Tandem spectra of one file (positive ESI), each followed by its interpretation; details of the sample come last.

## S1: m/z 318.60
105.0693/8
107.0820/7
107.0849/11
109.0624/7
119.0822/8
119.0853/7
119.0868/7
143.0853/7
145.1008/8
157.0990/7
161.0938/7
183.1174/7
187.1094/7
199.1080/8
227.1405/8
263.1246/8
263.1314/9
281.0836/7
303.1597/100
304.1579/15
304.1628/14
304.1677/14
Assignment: Small ions: 107.0820 C3H11N2O2+. Retention 19.9 min.

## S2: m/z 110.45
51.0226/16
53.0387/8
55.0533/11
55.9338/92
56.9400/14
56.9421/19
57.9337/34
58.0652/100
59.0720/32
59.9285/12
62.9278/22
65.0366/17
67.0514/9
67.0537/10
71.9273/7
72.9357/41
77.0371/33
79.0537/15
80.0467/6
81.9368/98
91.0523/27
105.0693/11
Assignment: Not annotated. Retention 19.9 min.

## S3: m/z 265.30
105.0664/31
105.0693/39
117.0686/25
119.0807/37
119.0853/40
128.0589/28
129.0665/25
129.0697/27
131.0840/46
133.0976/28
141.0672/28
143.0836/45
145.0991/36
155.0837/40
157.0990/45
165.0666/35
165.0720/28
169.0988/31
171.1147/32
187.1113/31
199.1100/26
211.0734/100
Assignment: Unknown. Retention 19.9 min.

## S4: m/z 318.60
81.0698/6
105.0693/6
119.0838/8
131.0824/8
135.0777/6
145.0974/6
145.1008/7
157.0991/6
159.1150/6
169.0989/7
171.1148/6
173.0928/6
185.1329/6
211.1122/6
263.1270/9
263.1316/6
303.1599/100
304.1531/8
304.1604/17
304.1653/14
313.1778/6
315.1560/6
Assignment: Small ions: 81.0698 C6H9+. Retention 19.9 min.

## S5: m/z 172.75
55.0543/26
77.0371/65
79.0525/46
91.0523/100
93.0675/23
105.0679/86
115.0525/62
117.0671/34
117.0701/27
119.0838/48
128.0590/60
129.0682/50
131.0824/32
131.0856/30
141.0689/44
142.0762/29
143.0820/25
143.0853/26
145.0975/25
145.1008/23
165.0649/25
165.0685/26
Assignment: Not annotated. Retention 19.9 min.

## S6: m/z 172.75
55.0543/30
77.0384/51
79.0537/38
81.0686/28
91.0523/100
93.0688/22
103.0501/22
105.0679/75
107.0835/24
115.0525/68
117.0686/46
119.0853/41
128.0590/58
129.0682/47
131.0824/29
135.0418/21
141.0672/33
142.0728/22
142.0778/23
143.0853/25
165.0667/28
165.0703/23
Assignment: Unassigned. Retention 19.9 min.

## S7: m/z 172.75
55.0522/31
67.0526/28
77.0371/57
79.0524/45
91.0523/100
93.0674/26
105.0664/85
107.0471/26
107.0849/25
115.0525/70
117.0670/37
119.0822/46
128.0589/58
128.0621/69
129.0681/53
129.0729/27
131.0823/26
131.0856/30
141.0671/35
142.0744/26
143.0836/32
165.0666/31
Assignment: Unassigned. Retention 19.9 min.

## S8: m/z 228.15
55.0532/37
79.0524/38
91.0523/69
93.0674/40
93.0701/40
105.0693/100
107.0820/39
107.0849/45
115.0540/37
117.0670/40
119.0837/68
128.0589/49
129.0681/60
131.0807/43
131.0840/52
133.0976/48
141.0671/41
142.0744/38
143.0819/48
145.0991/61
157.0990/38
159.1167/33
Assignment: Small ions: 159.1167 C12H15+, 115.0540 C9H7+, 107.0820 C3H11N2O2+, 93.0701 C7H9+. Retention 19.9 min.

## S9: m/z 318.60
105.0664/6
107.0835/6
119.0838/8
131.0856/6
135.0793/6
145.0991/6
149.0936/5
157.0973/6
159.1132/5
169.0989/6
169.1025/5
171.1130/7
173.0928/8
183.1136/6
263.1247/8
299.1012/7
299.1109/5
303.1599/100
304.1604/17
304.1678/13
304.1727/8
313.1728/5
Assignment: Unassigned. Retention 19.9 min.

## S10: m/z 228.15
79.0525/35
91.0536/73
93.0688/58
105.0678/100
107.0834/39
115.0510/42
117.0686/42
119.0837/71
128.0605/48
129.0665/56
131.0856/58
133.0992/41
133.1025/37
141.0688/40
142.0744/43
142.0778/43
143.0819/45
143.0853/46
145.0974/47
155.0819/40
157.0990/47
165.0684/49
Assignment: Not annotated. Retention 19.9 min.

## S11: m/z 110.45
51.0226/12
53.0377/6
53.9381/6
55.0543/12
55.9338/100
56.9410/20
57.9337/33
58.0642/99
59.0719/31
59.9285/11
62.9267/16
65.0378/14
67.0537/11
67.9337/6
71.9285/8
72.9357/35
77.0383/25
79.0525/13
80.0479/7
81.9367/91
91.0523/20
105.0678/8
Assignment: Not annotated. Retention 19.9 min.

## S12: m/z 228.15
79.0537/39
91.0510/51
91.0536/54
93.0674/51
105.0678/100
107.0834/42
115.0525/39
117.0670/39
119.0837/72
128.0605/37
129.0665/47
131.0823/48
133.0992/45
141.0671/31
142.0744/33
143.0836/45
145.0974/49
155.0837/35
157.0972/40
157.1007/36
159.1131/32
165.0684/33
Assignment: Unassigned. Retention 19.9 min.

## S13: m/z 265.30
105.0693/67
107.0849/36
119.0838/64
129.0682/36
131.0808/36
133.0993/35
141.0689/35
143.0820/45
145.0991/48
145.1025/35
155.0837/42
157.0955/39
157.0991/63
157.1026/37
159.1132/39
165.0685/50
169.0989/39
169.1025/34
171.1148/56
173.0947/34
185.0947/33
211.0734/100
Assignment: No confident match or formula. Retention 19.9 min.

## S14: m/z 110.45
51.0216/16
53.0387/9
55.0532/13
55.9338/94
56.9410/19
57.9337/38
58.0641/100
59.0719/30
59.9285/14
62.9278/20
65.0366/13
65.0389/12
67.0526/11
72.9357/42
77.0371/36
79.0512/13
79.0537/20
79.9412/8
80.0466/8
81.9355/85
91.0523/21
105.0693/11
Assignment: No annotation. Retention 19.9 min.

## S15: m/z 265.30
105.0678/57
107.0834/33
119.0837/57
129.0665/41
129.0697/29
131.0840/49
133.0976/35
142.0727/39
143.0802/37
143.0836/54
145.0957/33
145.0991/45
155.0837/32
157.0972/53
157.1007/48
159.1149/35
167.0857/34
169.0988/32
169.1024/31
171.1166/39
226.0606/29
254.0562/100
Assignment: Unassigned. Retention 19.9 min.

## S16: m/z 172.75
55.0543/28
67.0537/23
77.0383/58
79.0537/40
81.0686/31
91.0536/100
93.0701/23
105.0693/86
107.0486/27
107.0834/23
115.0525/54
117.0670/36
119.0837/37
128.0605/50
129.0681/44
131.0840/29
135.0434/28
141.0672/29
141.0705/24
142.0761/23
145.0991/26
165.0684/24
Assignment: No annotation. Retention 19.9 min.

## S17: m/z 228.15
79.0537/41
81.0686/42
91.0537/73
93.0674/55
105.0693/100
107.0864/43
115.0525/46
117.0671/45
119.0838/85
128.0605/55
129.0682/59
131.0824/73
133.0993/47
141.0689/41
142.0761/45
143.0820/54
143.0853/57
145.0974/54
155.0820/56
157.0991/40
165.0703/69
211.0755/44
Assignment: No annotation. Retention 19.9 min.

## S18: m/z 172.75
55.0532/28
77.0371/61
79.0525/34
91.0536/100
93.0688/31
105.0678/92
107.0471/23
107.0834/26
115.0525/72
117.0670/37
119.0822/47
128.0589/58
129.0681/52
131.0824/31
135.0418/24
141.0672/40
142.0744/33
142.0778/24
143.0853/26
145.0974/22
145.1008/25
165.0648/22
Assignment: No annotation. Retention 19.9 min.

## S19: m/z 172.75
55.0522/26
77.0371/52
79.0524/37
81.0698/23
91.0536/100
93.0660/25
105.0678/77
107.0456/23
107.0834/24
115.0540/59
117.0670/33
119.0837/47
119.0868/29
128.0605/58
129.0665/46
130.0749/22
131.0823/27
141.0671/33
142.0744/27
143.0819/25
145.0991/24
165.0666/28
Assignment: Not annotated. Retention 19.9 min.

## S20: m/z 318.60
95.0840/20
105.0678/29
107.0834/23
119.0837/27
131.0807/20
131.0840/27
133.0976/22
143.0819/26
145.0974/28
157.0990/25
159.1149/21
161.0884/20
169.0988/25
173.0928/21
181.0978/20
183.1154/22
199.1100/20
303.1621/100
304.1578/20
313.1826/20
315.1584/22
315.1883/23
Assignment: Not annotated. Retention 19.9 min.

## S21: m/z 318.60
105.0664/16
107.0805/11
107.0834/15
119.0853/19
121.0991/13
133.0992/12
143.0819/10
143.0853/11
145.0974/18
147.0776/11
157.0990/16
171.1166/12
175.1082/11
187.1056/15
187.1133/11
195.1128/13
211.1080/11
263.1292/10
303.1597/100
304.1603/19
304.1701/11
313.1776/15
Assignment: Small ions: 105.0664 C3H9N2O2+. Retention 19.9 min.

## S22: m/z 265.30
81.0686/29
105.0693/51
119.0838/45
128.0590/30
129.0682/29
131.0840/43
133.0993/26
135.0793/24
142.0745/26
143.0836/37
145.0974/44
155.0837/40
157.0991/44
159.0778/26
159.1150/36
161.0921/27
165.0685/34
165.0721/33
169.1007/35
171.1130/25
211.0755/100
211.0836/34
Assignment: Unknown. Retention 19.9 min.

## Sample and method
Organism listed for the study: Water
Material: river water passive sampler extract
Method: in-house method, reversed-phase LC-HRMS
